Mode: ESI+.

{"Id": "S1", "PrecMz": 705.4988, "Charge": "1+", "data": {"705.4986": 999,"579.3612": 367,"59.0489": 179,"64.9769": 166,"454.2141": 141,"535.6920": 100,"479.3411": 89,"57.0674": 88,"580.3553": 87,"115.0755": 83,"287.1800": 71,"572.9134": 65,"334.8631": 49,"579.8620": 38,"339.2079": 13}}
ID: Tentative composition C45H70O4P+. A better scan would help confirm this. Retention time: 1101 s.

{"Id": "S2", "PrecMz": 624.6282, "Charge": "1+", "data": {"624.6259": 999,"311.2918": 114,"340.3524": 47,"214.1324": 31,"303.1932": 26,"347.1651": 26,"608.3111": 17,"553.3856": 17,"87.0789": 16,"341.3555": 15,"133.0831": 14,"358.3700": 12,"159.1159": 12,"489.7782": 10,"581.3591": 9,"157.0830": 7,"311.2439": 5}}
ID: Composition C40H82NO3+; not identified further. A better scan would help confirm this. Retention time: 1099 s.

{"Id": "S3", "PrecMz": 705.4988, "Charge": "1+", "data": {"453.2180": [999, "C27H34O4P+"],"580.3652": [784, "C36H53O4P+•"],"455.2190": 669,"57.0702": [619, "C4H9+"],"454.2603": [500, "C28H39O3P+•"],"71.0851": [492, "C5H11+"],"85.1004": [408, "C6H13+"],"705.4931": [348, "C45H70O4P+ precursor"],"97.1001": [326, "C7H13+"],"227.2023": 301,"327.0783": 295,"551.3275": [257, "C34H48O4P+"],"579.3627": [250, "C36H52O4P+"],"394.1400": 226,"454.2189": 225,"406.2354": 163,"147.0074": 109,"454.3395": 43}}
ID: Tentative composition C45H70O4P+. A better scan would help confirm this. Confidence 0.71. Retention time: 1101 s.
Candidates for C45H69O4P [M+H]+, with the chance of each: tris(4-nonylphenyl) phosphate, CCCCCCCCCc1ccc(OP(=O)(Oc2ccc(CCCCCCCCC)cc2)Oc2ccc(CCCCCCCCC)cc2)cc1 (0.05); tris(2-nonylphenyl) phosphate, CCCCCCCCCc1ccccc1OP(=O)(Oc1ccccc1CCCCCCCCC)Oc1ccccc1CCCCCCCCC (0.05); something else (0.90)

{"Id": "S4", "PrecMz": 705.4988, "Charge": "1+", "data": {"71.0864": [999, "C5H11+"],"327.0769": [814, "C18H16O4P+"],"453.2155": [623, "C27H34O4P+"],"705.5015": [595, "C45H70O4P+ precursor"],"579.3601": [532, "C36H52O4P+"],"454.2238": [401, "C27H35O4P+•"],"59.0597": 360,"87.0793": [354, "C5H11O+"],"541.3541": 328,"57.0705": [312, "C4H9+"],"85.1027": 215,"580.3566": 190,"237.0973": 171,"328.0816": 149,"410.3092": 140,"557.4312": 117,"161.0814": 94,"507.2629": [93, "C31H40O4P+"],"305.2234": [92, "C16H34O3P+"],"329.0823": 73,"456.2232": 64,"495.2697": 57,"156.1101": 45,"236.1733": 31}}
ID: Tentative composition C45H70O4P+. Confidence 0.72. Retention time: 1100 s.
Candidates for C45H69O4P [M+H]+, with the chance of each: tris(4-nonylphenyl) phosphate, CCCCCCCCCc1ccc(OP(=O)(Oc2ccc(CCCCCCCCC)cc2)Oc2ccc(CCCCCCCCC)cc2)cc1 (0.09); tris(2-nonylphenyl) phosphate, CCCCCCCCCc1ccccc1OP(=O)(Oc1ccccc1CCCCCCCCC)Oc1ccccc1CCCCCCCCC (0.08); tris[2-(7-methyloctyl)phenyl] phosphate, CC(C)CCCCCCc1ccccc1OP(=O)(Oc1ccccc1CCCCCCC(C)C)Oc1ccccc1CCCCCCC(C)C (0.04); something else (0.79)

{"Id": "S5", "PrecMz": 624.6282, "Charge": "1+", "data": {"340.3565": [999, "C22H46NO+"],"311.2939": [615, "C20H39O2+"],"312.2962": 299,"624.6282": [272, "C40H82NO3+ precursor"],"71.0861": [197, "C5H11+"],"341.3600": 166,"88.0766": 64,"57.0682": 54,"358.3590": 51,"299.0022": 39,"133.0858": 38,"123.1149": 37,"102.0903": 37,"83.0853": 36}}
ID: Tentatively 2-[2-hydroxyethyl(octadecyl)amino]ethyl octadecanoate, CCCCCCCCCCCCCCCCCCN(CCO)CCOC(=O)CCCCCCCCCCCCCCCCC or a related isomer (C40H81NO3, [M+H]+). Class: Fatty Acyls. Confidence 0.70. Retention time: 1099 s.
Candidates for C40H81NO3 [M+H]+, with the chance of each: 2-[2-hydroxyethyl(octadecyl)amino]ethyl octadecanoate, CCCCCCCCCCCCCCCCCCN(CCO)CCOC(=O)CCCCCCCCCCCCCCCCC (0.70); something else (0.30)

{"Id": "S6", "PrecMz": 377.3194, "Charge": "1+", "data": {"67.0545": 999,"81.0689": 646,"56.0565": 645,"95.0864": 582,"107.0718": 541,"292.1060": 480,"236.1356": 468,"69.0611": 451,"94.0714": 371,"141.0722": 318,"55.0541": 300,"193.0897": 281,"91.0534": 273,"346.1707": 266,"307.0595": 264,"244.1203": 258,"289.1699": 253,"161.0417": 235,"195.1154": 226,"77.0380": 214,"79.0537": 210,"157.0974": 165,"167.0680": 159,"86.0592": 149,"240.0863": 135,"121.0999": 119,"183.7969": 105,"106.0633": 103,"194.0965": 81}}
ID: Low-mass fragments fit 95.0864 C7H11+, 91.0534 C7H7+, 86.0592 C4H8NO+, 79.0537 C6H7+, 77.0380 C6H5+, 67.0545 C5H7+, 55.0541 C4H7+. No formula scored well. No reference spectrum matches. Retention time: 1098 s.

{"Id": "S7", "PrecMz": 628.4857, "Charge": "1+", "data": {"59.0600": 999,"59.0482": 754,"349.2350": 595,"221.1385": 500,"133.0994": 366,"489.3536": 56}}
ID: Low-mass fragments fit 59.0600 C2H7N2+, 59.0482 C3H7O+. No formula scored well. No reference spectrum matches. Retention time: 1100 s.

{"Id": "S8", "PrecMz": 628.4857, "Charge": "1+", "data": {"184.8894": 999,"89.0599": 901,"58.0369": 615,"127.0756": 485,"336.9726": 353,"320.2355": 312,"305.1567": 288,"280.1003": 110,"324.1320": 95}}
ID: Low-mass fragments fit 127.0756 C7H11O2+, 89.0599 C4H9O2+. No formula scored well. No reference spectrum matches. Retention time: 1100 s.

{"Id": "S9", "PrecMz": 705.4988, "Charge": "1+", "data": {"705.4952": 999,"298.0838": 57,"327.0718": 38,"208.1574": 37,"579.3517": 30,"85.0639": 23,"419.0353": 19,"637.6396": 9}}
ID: Tentative composition C45H70O4P+. A better scan would help confirm this. Retention time: 1099 s.

{"Id": "S10", "PrecMz": 419.3151, "Charge": "1+", "data": {"149.0221": [999, "C8H5O3+"],"57.0702": [639, "C4H9+"],"71.0858": [491, "C5H11+"],"85.0996": 213,"95.0843": 122,"62.9898": 112,"86.1034": 84,"159.1148": 80,"133.0286": [75, "C8H5O2+"],"402.2807": 74,"121.0292": [57, "C7H5O2+"],"201.1293": 50,"255.1005": 41,"85.0671": 41,"149.1284": 35,"171.1215": 31}}
ID: Likely formula C26H42O4 ([M+H]+, ion C26H43O4+). A better scan would help confirm this. Confidence 0.78. Retention time: 1101 s.
Candidates for C26H42O4 [M+H]+, with the chance of each: Diisononyl phthalate, CC(C)CCCCCCOC(=O)c1ccccc1C(=O)OCCCCCCC(C)C (0.10); Octyl decyl phthalate, CCCCCCCCCCOC(=O)c1ccccc1C(=O)OCCCCCCCC (0.04); CC(C)CCCCCCCCOC(=O)c1ccccc1C(=O)OCCCCC(C)C (0.03); CC(C)CCCCCCCOC(=O)c1ccccc1C(=O)OCCCCCC(C)C (0.03); something else (0.80)

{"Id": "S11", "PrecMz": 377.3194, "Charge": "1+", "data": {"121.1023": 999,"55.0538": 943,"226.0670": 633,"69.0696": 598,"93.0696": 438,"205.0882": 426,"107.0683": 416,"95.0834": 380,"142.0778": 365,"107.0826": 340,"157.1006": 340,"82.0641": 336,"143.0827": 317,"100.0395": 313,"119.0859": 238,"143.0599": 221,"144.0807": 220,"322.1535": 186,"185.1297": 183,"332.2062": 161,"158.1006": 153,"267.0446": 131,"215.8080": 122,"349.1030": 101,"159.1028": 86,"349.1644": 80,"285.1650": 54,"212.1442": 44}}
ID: Low-mass fragments fit 157.1006 C12H13+, 144.0807 C10H10N+, 143.0599 C9H7N2+, 119.0859 C9H11+, 100.0395 C4H6NO2+, 93.0696 C7H9+, 69.0696 C5H9+, 55.0538 C4H7+. No formula scored well. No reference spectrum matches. Retention time: 1100 s.

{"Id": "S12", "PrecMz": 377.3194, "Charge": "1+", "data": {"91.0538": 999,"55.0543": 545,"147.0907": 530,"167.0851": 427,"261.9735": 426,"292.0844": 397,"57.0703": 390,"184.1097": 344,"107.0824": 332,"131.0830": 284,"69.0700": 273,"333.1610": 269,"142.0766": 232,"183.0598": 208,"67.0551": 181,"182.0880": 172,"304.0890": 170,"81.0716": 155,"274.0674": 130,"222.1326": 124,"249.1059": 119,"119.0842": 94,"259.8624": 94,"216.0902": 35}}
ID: Low-mass fragments fit 147.0907 C9H11N2+, 91.0538 C7H7+, 69.0700 C5H9+, 67.0551 C5H7+, 57.0703 C4H9+, 55.0543 C4H7+. No formula scored well. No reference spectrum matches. Retention time: 1101 s.

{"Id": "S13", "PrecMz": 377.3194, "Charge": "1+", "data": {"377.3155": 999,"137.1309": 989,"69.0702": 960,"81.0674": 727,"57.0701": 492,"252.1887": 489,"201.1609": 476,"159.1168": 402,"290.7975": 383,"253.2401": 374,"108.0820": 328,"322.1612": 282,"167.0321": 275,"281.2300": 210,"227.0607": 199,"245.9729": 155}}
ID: Low-mass fragments fit 159.1168 C12H15+, 69.0702 C5H9+, 57.0701 C4H9+. No formula scored well. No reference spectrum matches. Retention time: 1100 s.

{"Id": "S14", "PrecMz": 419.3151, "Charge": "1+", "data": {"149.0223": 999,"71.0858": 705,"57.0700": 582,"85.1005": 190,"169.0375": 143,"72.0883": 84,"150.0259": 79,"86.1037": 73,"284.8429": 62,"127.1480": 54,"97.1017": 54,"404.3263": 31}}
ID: Formula candidates: C26H43O4+, score 0.79. Top candidate: [M+H]+ of C26H42O4. Assuming C26H43O4+: main product ions: 149.0223 C8H5O3+, 127.1480 C9H19+, 97.1017 C7H13+, 85.1005 C6H13+, 71.0858 C5H11+, 57.0700 C4H9+. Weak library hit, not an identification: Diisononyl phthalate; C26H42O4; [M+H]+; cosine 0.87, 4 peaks. Retention time: 1102 s.

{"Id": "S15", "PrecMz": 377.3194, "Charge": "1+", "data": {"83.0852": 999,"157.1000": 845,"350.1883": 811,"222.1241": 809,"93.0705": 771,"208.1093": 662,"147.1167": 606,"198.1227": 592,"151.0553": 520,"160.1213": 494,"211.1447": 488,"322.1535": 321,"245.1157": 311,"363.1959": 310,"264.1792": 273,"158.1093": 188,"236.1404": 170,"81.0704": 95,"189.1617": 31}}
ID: Tentative composition C28H41+. Some main peaks are unassigned, so the spectrum may be mixed. Retention time: 1098 s.

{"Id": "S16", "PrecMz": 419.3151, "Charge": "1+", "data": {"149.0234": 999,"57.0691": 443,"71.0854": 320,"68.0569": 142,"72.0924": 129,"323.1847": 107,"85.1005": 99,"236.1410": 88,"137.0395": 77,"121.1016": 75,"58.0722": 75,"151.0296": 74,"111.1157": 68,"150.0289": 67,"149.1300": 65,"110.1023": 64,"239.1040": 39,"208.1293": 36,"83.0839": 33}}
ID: Formula candidates: C26H43O4+, score 0.67. Top candidate: [M+H]+ of C26H42O4. Assuming C26H43O4+: main product ions: 149.0234 C8H5O3+, 121.1016 C9H13+, 111.1157 C8H15+, 85.1005 C6H13+, 71.0854 C5H11+, 57.0691 C4H9+. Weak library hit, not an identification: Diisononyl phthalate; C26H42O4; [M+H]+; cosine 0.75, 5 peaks. Retention time: 1102 s.

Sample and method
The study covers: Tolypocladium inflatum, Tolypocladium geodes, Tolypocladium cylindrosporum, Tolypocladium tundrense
Instrument: 6545 Q-TOF LC/MS
Preparation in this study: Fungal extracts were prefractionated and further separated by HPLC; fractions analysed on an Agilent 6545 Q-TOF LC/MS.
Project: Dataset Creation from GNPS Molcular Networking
